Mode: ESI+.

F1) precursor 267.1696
strong (>30%): 267.1699 [C14H23N2O3+ (precursor)] 250.1436 [C14H20NO3+ (loss of NH3)] 137.0599 [C8H9O2+] 74.0602 [C3H8NO+] 72.0810 [C4H10N+]
medium (5-30%): 251.1466 179.0703 [C10H11O3+ (loss of C4H12N2)] 166.0863 [C9H12NO2+] 131.9758 120.0809 [C8H10N+] 113.9640
weak (<5%): 221.1297 [C12H17N2O2+ (loss of C2H6O)] 220.9087 141.0010 138.0646 126.0227 89.1081 [C4H13N2+] 86.0971 70.0659 56.0502
What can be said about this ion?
[M+H]+ of C14H22N2O3; best candidate, uncertain: COc1cc(CCC(=O)NCCCCN)ccc1O. Class: Phenols. (p = 0.51). RT = 1.1 min.
Structure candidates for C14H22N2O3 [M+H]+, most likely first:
- COc1cc(CCC(=O)NCCCCN)ccc1O, p=51%
- COc1ccc(CCC(=O)NCCCCN)cc1O (in silico), p=4%
- none of these, p=45%

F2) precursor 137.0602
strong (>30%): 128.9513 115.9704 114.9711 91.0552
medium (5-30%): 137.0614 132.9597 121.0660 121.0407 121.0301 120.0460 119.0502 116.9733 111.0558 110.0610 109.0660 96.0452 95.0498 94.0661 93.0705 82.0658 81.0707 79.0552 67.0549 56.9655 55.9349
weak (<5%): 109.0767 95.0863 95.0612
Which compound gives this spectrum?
Ion C8H9O2+, likely [M+H]+ of C8H8O2; structure open. Some main peaks are unassigned, so the spectrum may be mixed. RT = 1.1 min

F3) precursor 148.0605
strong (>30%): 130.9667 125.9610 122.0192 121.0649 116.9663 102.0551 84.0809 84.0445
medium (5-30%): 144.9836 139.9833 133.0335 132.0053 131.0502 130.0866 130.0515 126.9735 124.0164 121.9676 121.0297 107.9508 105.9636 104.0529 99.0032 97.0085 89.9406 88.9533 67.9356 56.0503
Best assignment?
The ion is C5H10NO4+. Some main peaks are unassigned, so the spectrum may be mixed. RT = 1.2 min

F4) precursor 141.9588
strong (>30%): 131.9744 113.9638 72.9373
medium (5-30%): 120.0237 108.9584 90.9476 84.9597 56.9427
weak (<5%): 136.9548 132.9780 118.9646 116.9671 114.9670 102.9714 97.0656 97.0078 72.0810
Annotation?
Reads as inorganic or metal-containing ion. (p = 0.80). RT = 1.1 min

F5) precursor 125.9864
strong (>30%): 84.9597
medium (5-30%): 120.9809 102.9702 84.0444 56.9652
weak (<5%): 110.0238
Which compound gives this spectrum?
Reads as calcium adduct ion (CaC3H4NO2+). (p = 0.65). RT = 1.2 min

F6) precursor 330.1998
strong (>30%): 229.1580 [C14H19N3+•] 217.1217 [C14H17O2+] 201.0905 [C13H13O2+] 173.0924 [C7H13N2O3+] 158.0270 130.0325 88.0225 86.0965 [C5H12N+] 72.0810 [C4H10N+] 70.0654 [C4H8N+]
medium (5-30%): 330.2047 [C15H28N3O5+ (precursor)] 308.9043 250.1473 241.0332 232.1346 [C14H18NO2+ (loss of CH10N2O3)] 215.1045 [C12H13N3O+•] 214.1209 211.1480 199.1826 171.1154 169.0988 155.0835 132.1035 116.0717 [C5H10NO2+] 102.0556 [C4H8NO2+] 84.0813 [C5H10N+] 74.0612 [C3H8NO+] 61.0115
Annotation?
Ion C15H28N3O5+, likely [M+H]+ of C15H27N3O5; structure open. (p = 0.98). RT = 1.2 min

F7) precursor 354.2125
strong (>30%): 354.2136 [C16H28N5O4+ (precursor)] 221.1644 [C13H21N2O+] 156.0789 139.1138 110.0725
medium (5-30%): 337.1909 308.2103 [C15H26N5O2+ (loss of CH2O2)] 294.1851 248.1790 199.1465 156.1405 156.1290 138.1295 120.0818 [C8H10N+] 116.0720 93.9497 70.0659 [C4H8N+] 61.0404
weak (<5%): 84.9656
Annotation?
Ion C16H28N5O4+, likely [M+H]+ of C16H27N5O4; structure open. A better scan would help confirm this. (p = 0.85). RT = 1.1 min.
Structure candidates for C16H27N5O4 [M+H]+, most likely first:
- CC(C)C(NC(=O)C(NC(=O)C(N)Cc1cnc[nH]1)C(C)C)C(=O)O, p=30%
- none of these, p=70%

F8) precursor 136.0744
strong (>30%): 128.9510 114.9709 109.0649 [C7H9O+ (loss of HCN)] 91.0541 [C7H7+ (loss of CH3NO)] 81.0700 [C6H9+ (loss of C2HNO)] 55.9348
medium (5-30%): 136.0774 132.0097 121.0657 120.0456 [C7H6NO+ (loss of CH4)] 119.0501 [C8H7O+ (loss of NH3)] 111.0565 110.0972 109.0772 107.0865 95.0610 95.0496 [C6H7O+ (loss of C2H3N)] 94.0659 [C6H8N+ (loss of C2H2O)] 93.0703 [C7H9+ (loss of HNCO)] 90.9481 88.9689 82.0658 [C5H8N+ (loss of C3H2O)] 79.0550 [C6H7+ (loss of C2H3NO)] 67.0549 [C5H7+ (loss of C3H3NO)] 56.9656
Identity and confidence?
Best ion formula, uncertain: C8H10NO+. The call may need more than this one scan. (p = 0.62). RT = 1.2 min

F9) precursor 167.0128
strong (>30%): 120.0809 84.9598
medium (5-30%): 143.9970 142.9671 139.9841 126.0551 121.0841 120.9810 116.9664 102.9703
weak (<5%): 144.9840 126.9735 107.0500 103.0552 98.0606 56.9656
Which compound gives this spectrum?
Reads as calcium adduct ion (CaC5H7N2O2+). (p = 0.86). RT = 1.0 min

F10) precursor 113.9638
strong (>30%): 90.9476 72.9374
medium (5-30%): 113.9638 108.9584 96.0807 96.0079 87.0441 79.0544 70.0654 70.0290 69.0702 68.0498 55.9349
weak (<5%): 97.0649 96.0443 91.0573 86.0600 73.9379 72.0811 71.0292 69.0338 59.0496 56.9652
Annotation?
Reads as iron adduct ion (FeC2H4NO+). (p = 0.97). RT = 1.0 min

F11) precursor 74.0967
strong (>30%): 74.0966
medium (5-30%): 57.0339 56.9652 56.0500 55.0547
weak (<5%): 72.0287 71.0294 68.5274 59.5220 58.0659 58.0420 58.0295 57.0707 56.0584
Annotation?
Best ion formula, uncertain: C4H12N+. RT = 1.0 min

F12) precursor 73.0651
strong (>30%): 55.0547 [C4H7+ (loss of H2O)]
medium (5-30%): 73.0650 [C4H9O+ (precursor)] 59.5215 57.0339 [C3H5O+ (loss of CH4)] 56.0581 56.0500
weak (<5%): 71.0294 68.5266 60.9581 58.0418 57.0578 53.0391
Best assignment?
Ion C4H9O+, likely [M+H]+ of C4H8O; structure open. (p = 0.99). RT = 1.0 min.
Structure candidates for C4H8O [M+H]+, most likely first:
- 2-methylpropanal, CC(C)C=O, p=39%
- Butanone, CCC(C)=O, p=11%
- none of these, p=50%

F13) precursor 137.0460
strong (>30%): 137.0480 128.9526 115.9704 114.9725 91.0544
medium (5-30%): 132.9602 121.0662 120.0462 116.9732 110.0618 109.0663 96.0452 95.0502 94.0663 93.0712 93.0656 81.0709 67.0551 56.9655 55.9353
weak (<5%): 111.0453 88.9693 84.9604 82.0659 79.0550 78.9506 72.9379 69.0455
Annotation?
By mass alone: 96.0452 C5H6NO+, 91.0544 C7H7+, 82.0659 C5H8N+, 79.0550 C6H7+, 69.0455 C3H5N2+, 67.0551 C5H7+. Possible markers: 91.0544 (benzyl or tropylium). RT = 1.0 min

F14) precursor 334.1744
strong (>30%): 221.0920 [C11H13N2O3+] 175.1079 [C7H15N2O3+] 175.0867 [C10H11N2O+] 130.0863 [C6H12NO2+] 86.0965 [C5H12N+]
medium (5-30%): 272.1645 222.0958 203.1058 [C13H15O2+] 203.0847 [C16H11+] 185.0941 159.0938 158.0621 157.0995 130.0669 74.0602 [C3H8NO+]
weak (<5%): 254.1683 233.1524 204.0677 176.1124 176.0921 159.0809 136.0767 132.1030 116.0717 112.0768 [C6H10NO+] 87.1002 84.0812 70.0658
Identity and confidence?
Ion C17H24N3O4+, likely [M+H]+ of C17H23N3O4; structure open. (p = 0.77). RT = 1.2 min.
Structure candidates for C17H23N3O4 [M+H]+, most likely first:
- CC(C)CC(NC(=O)C(N)CC1C(=O)Nc2ccccc21)C(=O)O, p=14%
- CC(C)CC(N)C(=O)NC(CC1C(=O)Nc2ccccc21)C(=O)O (in silico), p=7%
- none of these, p=79%

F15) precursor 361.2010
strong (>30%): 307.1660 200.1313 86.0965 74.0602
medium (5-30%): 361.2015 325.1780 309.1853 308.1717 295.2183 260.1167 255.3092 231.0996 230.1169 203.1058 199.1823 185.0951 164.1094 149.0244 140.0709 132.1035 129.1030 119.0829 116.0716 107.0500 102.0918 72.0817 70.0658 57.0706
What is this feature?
By mass alone: 129.1030 C6H13N2O+, 116.0716 C5H10NO2+, 107.0500 C7H7O+, 86.0965 C5H12N+, 74.0602 C3H8NO+, 72.0817 C4H10N+, 70.0658 C4H8N+, 57.0706 C4H9+. Possible markers: 86.0965 (leucine or isoleucine immonium). RT = 1.1 min

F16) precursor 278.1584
strong (>30%): 260.1487 [C12H22NO5+ (loss of H2O)] 242.1382 [C12H20NO4+ (loss of 2 H2O)] 149.0254 126.0236 86.0964 [C5H12N+]
medium (5-30%): 247.0620 243.1447 231.9354 228.9150 213.9257 200.1310 182.1206 166.0876 [C9H12NO2+] 164.1083 [C10H14NO+] 137.0611 136.0768 [C8H10NO+] 135.0454 129.1035 129.0561 120.0822 116.0713 [C5H10NO2+] 114.0560 [C5H8NO2+] 107.0499 [C7H7O+] 85.0290 [C4H5O2+] 84.0814 [C5H10N+] 81.0704 [C6H9+] 72.0816 [C4H10N+] 70.0659 [C4H8N+]
Which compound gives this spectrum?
Best ion formula, uncertain: C12H24NO6+. A better scan would help confirm this. (p = 0.78). RT = 1.1 min

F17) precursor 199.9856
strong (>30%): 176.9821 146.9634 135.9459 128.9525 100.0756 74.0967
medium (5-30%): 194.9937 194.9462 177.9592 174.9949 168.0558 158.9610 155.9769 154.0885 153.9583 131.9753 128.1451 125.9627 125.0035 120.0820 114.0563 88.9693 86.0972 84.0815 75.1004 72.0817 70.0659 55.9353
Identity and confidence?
Reads as inorganic or metal-containing ion. A better scan would help confirm this. (p = 0.78). RT = 1.0 min

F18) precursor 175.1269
strong (>30%): 175.1268 [C8H19N2S+ (precursor)] 75.0265 [C3H7S+]
medium (5-30%): 159.0764 153.9582 146.9615 135.9454 128.9509 125.0027 70.0655 [C4H8N+]
weak (<5%): 158.9628 158.0048 149.0141 125.9629 113.0722 106.9921 97.0087 88.9692 84.0816 76.0306 55.9353
What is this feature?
Best ion formula, uncertain: C8H19N2S+. (p = 0.72). RT = 1.1 min

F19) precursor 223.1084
strong (>30%): 200.9724 166.0863 [C9H12NO2+ (loss of C2H3NO)] 155.9747 120.0809 [C8H10N+]
medium (5-30%): 177.9565 177.1025 [C10H13N2O+ (loss of CH2O2)] 174.9955 167.0918 165.0570 163.0410 156.9845 149.1097 121.0843 119.0507 93.0709 [C7H9+] 58.0659 [C3H8N+]
weak (<5%): 199.9995 182.9637 178.1241 176.9824 172.9546 149.0610 137.9651 132.9604 121.0660 86.0968 [C5H12N+]
What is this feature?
[M+H]+ of C11H14N2O3; probably Glycyl-phenylalanine, NCC(=O)NC(Cc1ccccc1)C(=O)O or a near isomer. (p = 0.85). RT = 1.0 min.
Structure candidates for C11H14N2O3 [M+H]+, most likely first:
- Glycyl-phenylalanine, NCC(=O)NC(Cc1ccccc1)C(=O)O, p=85%
- none of these, p=15%

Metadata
Organism or sample type: Mus musculus
MS platform: Q-Exactive
Preparation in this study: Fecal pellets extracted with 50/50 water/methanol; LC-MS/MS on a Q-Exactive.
Medium: high-fat diet
Latitude and longitude as deposited: 32.84 N, 117.26 W
Time: collection 3
Setting: On counter
Dose: 4 weeks
Cage: 12
Extract: 50/50 water/methanol
Material: feces
Treatment: room air control
Genotype: LDLR knockout
Dataset: Mouse Fecal Metabolites
Tags: Mouse, Fecal, Feces
Accession: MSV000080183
